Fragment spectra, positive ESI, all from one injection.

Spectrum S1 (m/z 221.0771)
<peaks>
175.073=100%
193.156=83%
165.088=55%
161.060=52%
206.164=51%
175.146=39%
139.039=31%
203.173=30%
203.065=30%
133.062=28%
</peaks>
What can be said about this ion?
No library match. No confident formula. Precursor loses CH2O2 to 175.073. Retention 13.4 min.

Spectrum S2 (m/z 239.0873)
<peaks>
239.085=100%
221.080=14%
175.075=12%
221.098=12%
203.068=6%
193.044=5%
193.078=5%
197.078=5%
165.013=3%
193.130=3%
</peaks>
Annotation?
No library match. No confident formula. Precursor loses 2 H2O to 203.068, C2H2O to 197.078. Retention 13.4 min.

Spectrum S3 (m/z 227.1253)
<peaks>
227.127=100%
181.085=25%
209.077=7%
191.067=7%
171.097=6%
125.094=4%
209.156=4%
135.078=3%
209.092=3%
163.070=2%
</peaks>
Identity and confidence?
Ion formula probably C12H19O4+. The call may need more than this one scan. Retention 13.4 min.

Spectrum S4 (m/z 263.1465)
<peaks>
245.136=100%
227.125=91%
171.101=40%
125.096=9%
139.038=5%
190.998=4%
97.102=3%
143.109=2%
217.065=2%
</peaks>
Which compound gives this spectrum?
Ion formula probably C12H23O6+. The call may need more than this one scan. Retention 13.4 min.

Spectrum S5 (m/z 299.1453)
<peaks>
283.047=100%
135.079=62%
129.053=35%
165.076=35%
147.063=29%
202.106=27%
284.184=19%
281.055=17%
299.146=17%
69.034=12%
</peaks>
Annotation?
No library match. No confident formula. Small ions: 69.034 C4H5O+. Retention 13.4 min.

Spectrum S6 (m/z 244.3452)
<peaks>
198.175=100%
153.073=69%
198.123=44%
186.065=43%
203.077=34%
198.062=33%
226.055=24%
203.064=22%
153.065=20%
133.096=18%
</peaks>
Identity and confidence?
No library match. No confident formula. Retention 13.5 min.

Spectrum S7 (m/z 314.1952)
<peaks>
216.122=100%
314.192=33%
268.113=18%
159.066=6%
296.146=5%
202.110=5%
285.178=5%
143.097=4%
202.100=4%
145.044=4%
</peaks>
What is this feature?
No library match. Tentative formulas, best first: C16H28NO5+ (33% of fragment height). Top candidate: [M+H]+ of C16H27NO5. Under C16H28NO5+: main product ions: 216.122 C10H18NO4+, 159.066 C7H11O4+. Retention 13.5 min.

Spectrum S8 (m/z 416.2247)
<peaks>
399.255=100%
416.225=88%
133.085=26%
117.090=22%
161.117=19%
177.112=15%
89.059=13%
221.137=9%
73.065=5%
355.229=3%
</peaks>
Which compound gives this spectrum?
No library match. No confident formula. Small ions: 89.059 C4H9O2+, 73.065 C4H9O+. Retention 13.5 min.

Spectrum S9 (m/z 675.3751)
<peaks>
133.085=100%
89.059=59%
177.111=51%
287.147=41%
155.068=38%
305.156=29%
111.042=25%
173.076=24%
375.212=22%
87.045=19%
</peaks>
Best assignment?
Ion formula probably C30H59O16+. Another ion of the same compound would help confirm this. Retention 13.5 min.

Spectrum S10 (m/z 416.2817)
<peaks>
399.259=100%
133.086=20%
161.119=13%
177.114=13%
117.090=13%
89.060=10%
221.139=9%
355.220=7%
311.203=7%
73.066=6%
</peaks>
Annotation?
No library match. No confident formula. Precursor loses NH3 to 399.259. Small ions: 89.060 C4H9O2+. Retention 13.5 min.

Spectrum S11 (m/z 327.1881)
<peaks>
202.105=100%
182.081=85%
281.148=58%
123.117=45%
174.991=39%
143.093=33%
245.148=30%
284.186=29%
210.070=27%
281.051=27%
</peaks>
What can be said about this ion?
Ion formula probably C16H27N2O5+. The call may need more than this one scan. Retention 13.6 min.

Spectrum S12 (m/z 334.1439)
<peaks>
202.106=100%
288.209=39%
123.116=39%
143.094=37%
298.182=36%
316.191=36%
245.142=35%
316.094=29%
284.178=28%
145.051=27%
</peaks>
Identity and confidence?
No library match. No confident formula. Retention 13.6 min.

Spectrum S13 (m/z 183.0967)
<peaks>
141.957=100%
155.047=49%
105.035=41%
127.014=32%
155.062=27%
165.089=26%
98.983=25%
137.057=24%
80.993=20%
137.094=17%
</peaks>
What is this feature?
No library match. No confident formula. Precursor loses C2H6O to 137.057. Retention 13.6 min.

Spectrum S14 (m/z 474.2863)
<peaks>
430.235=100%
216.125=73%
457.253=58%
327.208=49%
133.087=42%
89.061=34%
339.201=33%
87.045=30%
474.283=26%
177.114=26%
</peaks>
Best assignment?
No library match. No confident formula. Small ions: 87.045 C4H7O2+. Retention 13.6 min.

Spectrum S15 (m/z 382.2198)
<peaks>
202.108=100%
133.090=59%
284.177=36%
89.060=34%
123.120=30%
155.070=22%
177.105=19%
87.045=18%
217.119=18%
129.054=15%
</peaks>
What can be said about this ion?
Ion formula probably C20H32NO6+. The call may need more than this one scan. Estimated probability 0.57. Retention 13.6 min.
Annotated peaks: 87.045 = C4H7O2+; 89.060 = C4H9O2+; 129.054 = C6H9O3+; 155.070 = C8H11O3+; 202.108 = C9H16NO4+; 284.177 = C19H24O2+•

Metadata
Source: Aspergillus sydowii
Mass spectrometer: TripleTOF 5600
Strain: EXF-12860
Method: TripleTOF 5600+ positive, Phenyl-Hexyl nanoLC
Material: culture supernatant
Treatment: 5.13 M NaCl
Time: 4 days
Study: Untargeted Metabolomics of cell-free extracts from Aspergillus sydowii grown under low- and high-salt conditions
